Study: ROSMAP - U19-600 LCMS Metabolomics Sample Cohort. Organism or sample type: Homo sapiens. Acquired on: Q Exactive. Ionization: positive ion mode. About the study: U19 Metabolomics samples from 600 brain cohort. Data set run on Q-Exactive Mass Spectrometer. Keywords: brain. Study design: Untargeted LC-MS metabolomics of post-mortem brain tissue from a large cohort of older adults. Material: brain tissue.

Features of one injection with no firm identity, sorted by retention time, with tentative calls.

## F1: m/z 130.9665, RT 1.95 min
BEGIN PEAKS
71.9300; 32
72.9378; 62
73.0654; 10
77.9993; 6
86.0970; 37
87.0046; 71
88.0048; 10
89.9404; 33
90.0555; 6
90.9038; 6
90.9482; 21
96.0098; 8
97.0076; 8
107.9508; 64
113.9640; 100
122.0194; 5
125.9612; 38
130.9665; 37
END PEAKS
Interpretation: Reads as iron adduct ion (FeC2H5NO2+). Confidence 0.97.

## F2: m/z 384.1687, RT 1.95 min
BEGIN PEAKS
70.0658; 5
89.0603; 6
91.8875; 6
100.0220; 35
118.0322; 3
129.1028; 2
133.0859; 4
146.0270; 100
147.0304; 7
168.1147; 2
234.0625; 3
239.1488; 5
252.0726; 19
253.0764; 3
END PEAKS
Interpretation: C15H30NO8S+; most likely C15H29NO8S as [M+H]+. No structure assigned. Class: Carboxylic acids and derivatives. Confidence 0.88.
Peak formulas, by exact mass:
m/z 252.0726 C8H14NO8+
m/z 239.1488 C10H23O6+
m/z 146.0270 C5H8NO2S+
m/z 133.0859 C6H13O3+
m/z 100.0220 C4H6NS+
m/z 89.0603 C4H9O2+
m/z 70.0658 C4H8N+
Candidates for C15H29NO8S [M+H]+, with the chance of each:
O=C(O)C1CSC(COCCOCCOCCOCCOCCO)N1 (in silico) (0.21)
something else (0.79)

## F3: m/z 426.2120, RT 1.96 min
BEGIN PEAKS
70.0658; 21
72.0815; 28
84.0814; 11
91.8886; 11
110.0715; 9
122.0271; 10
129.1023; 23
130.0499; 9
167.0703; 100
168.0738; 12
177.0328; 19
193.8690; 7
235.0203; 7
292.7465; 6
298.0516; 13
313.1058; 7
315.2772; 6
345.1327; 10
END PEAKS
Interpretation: Ion formula probably C21H32NO8+. Confidence 0.54.
Peak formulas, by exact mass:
m/z 167.0703 C9H11O3+

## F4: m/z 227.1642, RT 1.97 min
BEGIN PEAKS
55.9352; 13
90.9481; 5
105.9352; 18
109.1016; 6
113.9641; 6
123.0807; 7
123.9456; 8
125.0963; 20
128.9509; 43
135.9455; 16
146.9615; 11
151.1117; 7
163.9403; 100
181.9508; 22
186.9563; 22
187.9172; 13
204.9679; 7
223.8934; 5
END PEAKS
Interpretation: C13H23O3+; most likely C13H22O3 as [M+H]+. No structure assigned. Much of the strong signal is not assigned to this ion.

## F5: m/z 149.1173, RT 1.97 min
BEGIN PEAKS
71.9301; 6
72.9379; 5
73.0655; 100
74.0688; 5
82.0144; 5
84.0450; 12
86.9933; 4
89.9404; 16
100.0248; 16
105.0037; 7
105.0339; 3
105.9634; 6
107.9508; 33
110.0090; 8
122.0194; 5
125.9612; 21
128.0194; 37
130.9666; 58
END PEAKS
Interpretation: C7H17O3+; most likely C7H16O3 as [M+H]+. No structure assigned. Much of the strong signal is not assigned to this ion.

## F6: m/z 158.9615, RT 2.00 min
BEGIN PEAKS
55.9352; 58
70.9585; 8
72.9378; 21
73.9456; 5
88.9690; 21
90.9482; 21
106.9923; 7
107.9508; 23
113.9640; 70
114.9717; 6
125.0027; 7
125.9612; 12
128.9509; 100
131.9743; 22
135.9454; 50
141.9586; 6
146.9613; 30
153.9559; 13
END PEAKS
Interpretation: Likely inorganic or metal-containing ion. Confidence 0.80.

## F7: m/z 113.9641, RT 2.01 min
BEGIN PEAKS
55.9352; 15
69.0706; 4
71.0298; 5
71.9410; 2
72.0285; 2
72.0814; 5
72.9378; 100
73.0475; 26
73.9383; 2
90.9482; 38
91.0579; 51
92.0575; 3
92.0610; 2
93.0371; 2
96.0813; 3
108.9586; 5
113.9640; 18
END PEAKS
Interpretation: Reads as iron adduct ion (FeC2H4NO+). Confidence 0.97.

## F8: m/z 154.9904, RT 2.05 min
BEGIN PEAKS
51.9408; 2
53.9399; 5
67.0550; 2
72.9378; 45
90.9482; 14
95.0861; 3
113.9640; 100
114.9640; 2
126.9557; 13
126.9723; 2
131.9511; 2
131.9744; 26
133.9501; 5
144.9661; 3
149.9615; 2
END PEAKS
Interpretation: Likely inorganic or metal-containing ion. Confidence 0.80.

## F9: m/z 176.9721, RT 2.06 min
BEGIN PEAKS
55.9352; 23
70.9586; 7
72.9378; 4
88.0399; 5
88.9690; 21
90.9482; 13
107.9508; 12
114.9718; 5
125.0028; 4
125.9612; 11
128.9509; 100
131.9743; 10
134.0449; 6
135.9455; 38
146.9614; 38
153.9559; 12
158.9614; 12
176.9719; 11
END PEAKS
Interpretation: Likely inorganic or metal-containing ion. Confidence 0.80.

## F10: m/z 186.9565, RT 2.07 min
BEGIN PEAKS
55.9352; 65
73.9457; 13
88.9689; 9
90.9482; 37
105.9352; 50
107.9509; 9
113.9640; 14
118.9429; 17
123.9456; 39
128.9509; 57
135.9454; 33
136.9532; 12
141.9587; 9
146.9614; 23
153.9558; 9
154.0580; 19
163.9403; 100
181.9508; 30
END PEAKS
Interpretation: Likely inorganic or metal-containing ion. Confidence 0.80.

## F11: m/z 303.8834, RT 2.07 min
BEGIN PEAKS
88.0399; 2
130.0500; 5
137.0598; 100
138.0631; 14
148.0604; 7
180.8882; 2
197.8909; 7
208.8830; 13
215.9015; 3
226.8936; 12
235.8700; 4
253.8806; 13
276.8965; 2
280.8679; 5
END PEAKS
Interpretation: Likely inorganic or metal-containing ion. A better scan would help confirm this. Confidence 0.78.

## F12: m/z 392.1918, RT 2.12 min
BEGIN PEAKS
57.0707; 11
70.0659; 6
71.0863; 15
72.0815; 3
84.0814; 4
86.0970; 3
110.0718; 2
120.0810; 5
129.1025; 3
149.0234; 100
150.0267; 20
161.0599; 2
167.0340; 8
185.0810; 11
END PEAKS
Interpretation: Ion formula probably C17H30NO9+. Confidence 0.60.
Peak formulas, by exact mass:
m/z 185.0810 C9H13O4+
m/z 167.0340 C8H7O4+
m/z 149.0234 C8H5O3+
m/z 71.0863 C5H11+
m/z 57.0707 C4H9+

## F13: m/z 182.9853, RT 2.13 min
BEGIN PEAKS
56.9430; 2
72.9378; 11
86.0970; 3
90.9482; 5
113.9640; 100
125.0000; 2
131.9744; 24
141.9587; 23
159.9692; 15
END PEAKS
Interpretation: Likely inorganic or metal-containing ion. Confidence 0.80.

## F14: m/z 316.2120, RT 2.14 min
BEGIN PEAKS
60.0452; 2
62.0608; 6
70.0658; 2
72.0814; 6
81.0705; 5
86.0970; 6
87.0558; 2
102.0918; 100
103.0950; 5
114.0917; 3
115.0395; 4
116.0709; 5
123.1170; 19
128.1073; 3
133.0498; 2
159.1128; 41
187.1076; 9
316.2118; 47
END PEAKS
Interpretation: Ion formula probably C16H30NO5+. A better scan would help confirm this. Confidence 0.75.
Peak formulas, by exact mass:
m/z 316.2118 C16H30NO5+ (precursor)
m/z 123.1170 C9H15+
m/z 116.0709 C5H10NO2+
m/z 102.0918 C5H12NO+
m/z 86.0970 C5H12N+
m/z 81.0705 C6H9+
m/z 72.0814 C4H10N+
m/z 62.0608 C2H8NO+

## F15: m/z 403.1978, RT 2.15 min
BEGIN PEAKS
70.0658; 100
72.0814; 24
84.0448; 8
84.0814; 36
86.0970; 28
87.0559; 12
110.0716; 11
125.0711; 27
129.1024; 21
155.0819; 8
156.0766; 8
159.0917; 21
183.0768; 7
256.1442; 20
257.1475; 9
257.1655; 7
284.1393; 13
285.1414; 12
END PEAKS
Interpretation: Tentatively CC(O)C(NC(=O)C(Cc1c[nH]c2ccccc12)NC(=O)C1CCCN1)C(=O)O or a related isomer (C20H26N4O5, [M+H]+). Confidence 0.68.
Peak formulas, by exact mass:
m/z 284.1393 C16H18N3O2+
m/z 257.1655 C16H21N2O+
m/z 256.1442 C15H18N3O+
m/z 183.0768 C8H11N2O3+
m/z 159.0917 C10H11N2+
m/z 156.0766 C6H10N3O2+
m/z 155.0819 C7H11N2O2+
m/z 129.1024 C6H13N2O+
m/z 125.0711 C6H9N2O+
m/z 110.0716 C5H8N3+
m/z 87.0559 C3H7N2O+
m/z 86.0970 C5H12N+
m/z 84.0814 C5H10N+
m/z 84.0448 C4H6NO+
m/z 72.0814 C4H10N+
m/z 70.0658 C4H8N+
Candidates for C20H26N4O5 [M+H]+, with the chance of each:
CC(O)C(NC(=O)C(Cc1c[nH]c2ccccc12)NC(=O)C1CCCN1)C(=O)O (0.68)
something else (0.32)
